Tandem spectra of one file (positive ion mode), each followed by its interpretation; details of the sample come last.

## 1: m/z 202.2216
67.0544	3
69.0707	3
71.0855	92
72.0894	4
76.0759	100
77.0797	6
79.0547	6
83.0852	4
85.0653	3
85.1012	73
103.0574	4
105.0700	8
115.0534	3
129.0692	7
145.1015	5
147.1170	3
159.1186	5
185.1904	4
Not annotated. Elutes at 13.8 min.

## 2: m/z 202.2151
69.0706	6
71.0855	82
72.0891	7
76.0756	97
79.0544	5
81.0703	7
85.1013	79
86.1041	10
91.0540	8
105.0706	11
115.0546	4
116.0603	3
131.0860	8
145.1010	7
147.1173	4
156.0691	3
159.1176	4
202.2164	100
C12H28NO+; most likely C12H27NO as [M+H]+. No structure assigned. Elutes at 13.8 min.
Peak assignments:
- 69.0706 C5H9+
- 71.0855 C5H11+
- 76.0756 C3H10NO+
- 81.0703 C6H9+
- 85.1013 C6H13+
- 202.2164 C12H28NO+ (precursor)

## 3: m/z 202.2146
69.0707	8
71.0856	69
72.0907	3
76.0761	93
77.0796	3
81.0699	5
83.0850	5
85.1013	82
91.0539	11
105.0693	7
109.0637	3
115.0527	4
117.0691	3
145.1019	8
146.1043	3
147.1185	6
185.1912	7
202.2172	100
C12H28NO+; most likely C12H27NO as [M+H]+. No structure assigned. Elutes at 13.9 min.
Peak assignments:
- 69.0707 C5H9+
- 71.0856 C5H11+
- 76.0761 C3H10NO+
- 81.0699 C6H9+
- 83.0850 C6H11+
- 85.1013 C6H13+
- 202.2172 C12H28NO+ (precursor)

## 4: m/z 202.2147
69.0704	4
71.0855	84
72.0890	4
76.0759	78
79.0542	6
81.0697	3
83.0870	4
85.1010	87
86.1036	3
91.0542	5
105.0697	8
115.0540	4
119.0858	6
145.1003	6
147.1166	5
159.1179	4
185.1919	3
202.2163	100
C12H28NO+; most likely C12H27NO as [M+H]+. No structure assigned. Elutes at 13.9 min.
Peak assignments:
- 69.0704 C5H9+
- 71.0855 C5H11+
- 76.0759 C3H10NO+
- 85.1010 C6H13+
- 202.2163 C12H28NO+ (precursor)

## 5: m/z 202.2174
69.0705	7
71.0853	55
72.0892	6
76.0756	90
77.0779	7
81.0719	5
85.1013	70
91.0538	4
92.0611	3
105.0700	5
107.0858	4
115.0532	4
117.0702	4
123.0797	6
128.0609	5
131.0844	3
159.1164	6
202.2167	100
C12H28NO+; most likely C12H27NO as [M+H]+. No structure assigned. Elutes at 14.0 min.
Peak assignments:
- 69.0705 C5H9+
- 71.0853 C5H11+
- 76.0756 C3H10NO+
- 85.1013 C6H13+
- 202.2167 C12H28NO+ (precursor)

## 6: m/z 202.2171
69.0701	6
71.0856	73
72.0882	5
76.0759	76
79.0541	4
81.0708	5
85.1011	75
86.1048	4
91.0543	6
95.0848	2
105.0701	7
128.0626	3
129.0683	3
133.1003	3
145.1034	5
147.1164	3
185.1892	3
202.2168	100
C12H28NO+; most likely C12H27NO as [M+H]+. No structure assigned. Elutes at 14.0 min.
Peak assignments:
- 69.0701 C5H9+
- 71.0856 C5H11+
- 76.0759 C3H10NO+
- 81.0708 C6H9+
- 85.1011 C6H13+
- 185.1892 C12H25O+ loss of NH3
- 202.2168 C12H28NO+ (precursor)

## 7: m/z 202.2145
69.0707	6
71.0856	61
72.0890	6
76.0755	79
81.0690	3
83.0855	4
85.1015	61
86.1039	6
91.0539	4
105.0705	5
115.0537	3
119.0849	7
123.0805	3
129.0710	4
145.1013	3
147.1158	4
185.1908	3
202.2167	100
C12H28NO+; most likely C12H27NO as [M+H]+. No structure assigned. Elutes at 14.0 min.
Peak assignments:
- 69.0707 C5H9+
- 71.0856 C5H11+
- 76.0755 C3H10NO+
- 83.0855 C6H11+
- 85.1015 C6H13+
- 202.2167 C12H28NO+ (precursor)

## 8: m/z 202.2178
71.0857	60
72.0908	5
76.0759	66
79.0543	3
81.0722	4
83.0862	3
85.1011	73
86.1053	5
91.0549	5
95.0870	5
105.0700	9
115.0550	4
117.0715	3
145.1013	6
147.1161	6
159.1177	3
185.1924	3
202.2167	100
C12H28NO+; most likely C12H27NO as [M+H]+. No structure assigned. Elutes at 14.1 min.
Peak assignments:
- 71.0857 C5H11+
- 76.0759 C3H10NO+
- 83.0862 C6H11+
- 85.1011 C6H13+
- 202.2167 C12H28NO+ (precursor)

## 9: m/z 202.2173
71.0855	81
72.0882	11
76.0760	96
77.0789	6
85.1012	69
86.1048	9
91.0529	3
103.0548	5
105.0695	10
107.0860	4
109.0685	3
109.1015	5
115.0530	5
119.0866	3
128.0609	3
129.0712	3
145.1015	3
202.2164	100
C12H28NO+; most likely C12H27NO as [M+H]+. No structure assigned. Elutes at 14.1 min.
Peak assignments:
- 71.0855 C5H11+
- 76.0760 C3H10NO+
- 85.1012 C6H13+
- 109.1015 C8H13+ loss of C4H15NO
- 202.2164 C12H28NO+ (precursor)

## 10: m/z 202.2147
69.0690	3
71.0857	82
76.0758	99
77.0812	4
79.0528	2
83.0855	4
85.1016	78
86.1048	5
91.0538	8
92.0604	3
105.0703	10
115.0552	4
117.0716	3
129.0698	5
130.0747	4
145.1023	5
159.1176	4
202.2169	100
C12H28NO+; most likely C12H27NO as [M+H]+. No structure assigned. Elutes at 14.1 min.
Peak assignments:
- 71.0857 C5H11+
- 76.0758 C3H10NO+
- 83.0855 C6H11+
- 85.1016 C6H13+
- 202.2169 C12H28NO+ (precursor)

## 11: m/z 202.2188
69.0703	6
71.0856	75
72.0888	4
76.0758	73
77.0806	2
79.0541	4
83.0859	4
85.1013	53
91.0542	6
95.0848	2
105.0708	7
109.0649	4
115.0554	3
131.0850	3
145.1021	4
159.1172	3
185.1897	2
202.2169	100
C12H28NO+; most likely C12H27NO as [M+H]+. No structure assigned. Elutes at 14.2 min.
Peak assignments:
- 69.0703 C5H9+
- 71.0856 C5H11+
- 76.0758 C3H10NO+
- 83.0859 C6H11+
- 85.1013 C6H13+
- 202.2169 C12H28NO+ (precursor)

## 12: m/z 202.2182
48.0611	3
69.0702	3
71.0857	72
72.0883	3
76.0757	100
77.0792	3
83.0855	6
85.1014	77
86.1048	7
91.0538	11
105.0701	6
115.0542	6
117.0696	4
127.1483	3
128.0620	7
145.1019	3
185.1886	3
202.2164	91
C12H28NO+; most likely C12H27NO as [M+H]+. No structure assigned. Elutes at 14.2 min.
Peak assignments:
- 71.0857 C5H11+
- 76.0757 C3H10NO+
- 83.0855 C6H11+
- 85.1014 C6H13+
- 202.2164 C12H28NO+ (precursor)

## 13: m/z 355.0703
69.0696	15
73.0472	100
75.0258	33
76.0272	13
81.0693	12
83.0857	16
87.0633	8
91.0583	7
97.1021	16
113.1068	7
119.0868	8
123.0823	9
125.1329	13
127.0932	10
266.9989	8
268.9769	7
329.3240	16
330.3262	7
By mass alone: 125.1329 C9H17+, 113.1068 C6H13N2+, 83.0857 C6H11+, 81.0693 C6H9+, 69.0696 C5H9+. Elutes at 14.2 min.

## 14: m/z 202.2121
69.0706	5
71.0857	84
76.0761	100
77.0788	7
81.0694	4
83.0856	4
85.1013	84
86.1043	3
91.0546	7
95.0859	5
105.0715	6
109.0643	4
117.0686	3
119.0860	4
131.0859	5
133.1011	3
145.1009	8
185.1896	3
No annotation. Elutes at 14.3 min.

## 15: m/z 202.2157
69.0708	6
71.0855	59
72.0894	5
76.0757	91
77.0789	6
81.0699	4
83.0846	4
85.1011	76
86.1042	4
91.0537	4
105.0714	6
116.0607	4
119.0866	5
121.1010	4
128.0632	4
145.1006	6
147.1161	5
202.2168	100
C12H28NO+; most likely C12H27NO as [M+H]+. No structure assigned. This scan alone may not settle the call. Elutes at 14.3 min.
Peak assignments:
- 69.0708 C5H9+
- 71.0855 C5H11+
- 76.0757 C3H10NO+
- 81.0699 C6H9+
- 83.0846 C6H11+
- 85.1011 C6H13+
- 202.2168 C12H28NO+ (precursor)

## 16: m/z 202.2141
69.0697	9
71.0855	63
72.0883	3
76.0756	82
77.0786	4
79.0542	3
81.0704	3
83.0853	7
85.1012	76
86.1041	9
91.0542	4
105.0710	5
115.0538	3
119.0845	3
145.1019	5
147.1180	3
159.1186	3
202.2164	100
C12H28NO+; most likely C12H27NO as [M+H]+. No structure assigned. Elutes at 14.3 min.
Peak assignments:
- 69.0697 C5H9+
- 71.0855 C5H11+
- 76.0756 C3H10NO+
- 83.0853 C6H11+
- 85.1012 C6H13+
- 202.2164 C12H28NO+ (precursor)

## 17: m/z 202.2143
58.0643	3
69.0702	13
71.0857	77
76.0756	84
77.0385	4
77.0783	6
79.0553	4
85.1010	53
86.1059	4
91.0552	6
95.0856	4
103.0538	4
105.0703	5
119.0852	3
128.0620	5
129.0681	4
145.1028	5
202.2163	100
C12H28NO+; most likely C12H27NO as [M+H]+. No structure assigned. Elutes at 14.4 min.
Peak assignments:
- 69.0702 C5H9+
- 71.0857 C5H11+
- 76.0756 C3H10NO+
- 85.1010 C6H13+
- 95.0856 C7H11+
- 202.2163 C12H28NO+ (precursor)

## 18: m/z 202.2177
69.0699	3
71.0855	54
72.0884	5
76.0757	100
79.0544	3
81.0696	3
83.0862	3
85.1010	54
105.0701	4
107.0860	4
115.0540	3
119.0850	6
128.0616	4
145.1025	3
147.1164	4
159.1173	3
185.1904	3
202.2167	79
C12H28NO+; most likely C12H27NO as [M+H]+. No structure assigned. Elutes at 14.4 min.
Peak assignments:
- 71.0855 C5H11+
- 76.0757 C3H10NO+
- 85.1010 C6H13+
- 202.2167 C12H28NO+ (precursor)

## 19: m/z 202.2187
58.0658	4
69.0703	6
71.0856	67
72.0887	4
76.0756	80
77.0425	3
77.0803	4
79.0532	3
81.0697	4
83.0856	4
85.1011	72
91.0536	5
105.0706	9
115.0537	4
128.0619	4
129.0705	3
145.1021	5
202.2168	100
C12H28NO+; most likely C12H27NO as [M+H]+. No structure assigned. Elutes at 14.4 min.
Peak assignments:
- 58.0658 C3H8N+
- 69.0703 C5H9+
- 71.0856 C5H11+
- 76.0756 C3H10NO+
- 81.0697 C6H9+
- 83.0856 C6H11+
- 85.1011 C6H13+
- 202.2168 C12H28NO+ (precursor)

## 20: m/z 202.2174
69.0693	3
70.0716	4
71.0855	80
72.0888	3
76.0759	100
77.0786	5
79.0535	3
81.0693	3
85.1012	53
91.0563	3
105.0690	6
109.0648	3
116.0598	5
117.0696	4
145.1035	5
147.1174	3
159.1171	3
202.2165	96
C12H28NO+; most likely C12H27NO as [M+H]+. No structure assigned. Elutes at 14.5 min.
Peak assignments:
- 71.0855 C5H11+
- 76.0759 C3H10NO+
- 85.1012 C6H13+
- 202.2165 C12H28NO+ (precursor)

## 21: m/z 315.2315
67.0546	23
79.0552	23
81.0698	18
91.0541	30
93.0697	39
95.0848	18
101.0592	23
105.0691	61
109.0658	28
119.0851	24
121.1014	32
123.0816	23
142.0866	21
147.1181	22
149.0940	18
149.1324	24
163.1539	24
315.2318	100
Composition C21H31O2+; not identified further. Elutes at 14.5 min.

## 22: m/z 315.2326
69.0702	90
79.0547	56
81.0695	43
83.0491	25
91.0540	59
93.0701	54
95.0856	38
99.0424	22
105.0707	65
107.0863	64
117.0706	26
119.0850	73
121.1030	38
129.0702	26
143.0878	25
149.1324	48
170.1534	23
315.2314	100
Ion formula probably C21H31O2+. Elutes at 14.6 min.
Peak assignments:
- 69.0702 C5H9+
- 79.0547 C6H7+
- 81.0695 C6H9+
- 83.0491 C5H7O+
- 91.0540 C7H7+
- 93.0701 C7H9+
- 95.0856 C7H11+
- 105.0707 C8H9+
- 107.0863 C8H11+
- 117.0706 C9H9+
- 119.0850 C9H11+
- 129.0702 C10H9+
- 149.1324 C11H17+
- 315.2314 C21H31O2+ (precursor)

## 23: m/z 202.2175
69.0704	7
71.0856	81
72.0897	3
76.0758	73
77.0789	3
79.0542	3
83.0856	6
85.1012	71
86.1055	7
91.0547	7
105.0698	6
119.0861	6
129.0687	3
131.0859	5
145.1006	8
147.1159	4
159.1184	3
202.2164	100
C12H28NO+; most likely C12H27NO as [M+H]+. No structure assigned. Elutes at 14.6 min.
Peak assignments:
- 69.0704 C5H9+
- 71.0856 C5H11+
- 76.0758 C3H10NO+
- 83.0856 C6H11+
- 85.1012 C6H13+
- 202.2164 C12H28NO+ (precursor)

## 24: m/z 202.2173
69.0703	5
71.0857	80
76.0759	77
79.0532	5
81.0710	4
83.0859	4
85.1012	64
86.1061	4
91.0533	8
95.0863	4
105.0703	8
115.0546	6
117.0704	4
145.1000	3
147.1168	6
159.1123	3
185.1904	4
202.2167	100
C12H28NO+; most likely C12H27NO as [M+H]+. No structure assigned. Elutes at 14.7 min.
Peak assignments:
- 69.0703 C5H9+
- 71.0857 C5H11+
- 76.0759 C3H10NO+
- 83.0859 C6H11+
- 85.1012 C6H13+
- 95.0863 C7H11+
- 185.1904 C12H25O+ loss of NH3
- 202.2167 C12H28NO+ (precursor)

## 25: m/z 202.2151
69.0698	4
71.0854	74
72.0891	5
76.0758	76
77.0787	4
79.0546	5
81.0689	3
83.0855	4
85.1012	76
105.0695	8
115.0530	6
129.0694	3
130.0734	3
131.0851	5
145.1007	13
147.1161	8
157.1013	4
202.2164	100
C12H28NO+; most likely C12H27NO as [M+H]+. No structure assigned. Elutes at 14.7 min.
Peak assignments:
- 69.0698 C5H9+
- 71.0854 C5H11+
- 76.0758 C3H10NO+
- 83.0855 C6H11+
- 85.1012 C6H13+
- 202.2164 C12H28NO+ (precursor)

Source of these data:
Source: Talaromyces amestolkiae
MS platform: impact II
Preparation in this study: Fungal extracts analyzed on a Bruker Impact II QTOF mass spectrometer.
Material: fungal extract
Dataset: Set of Amazonian fungal strains part 3
Accession: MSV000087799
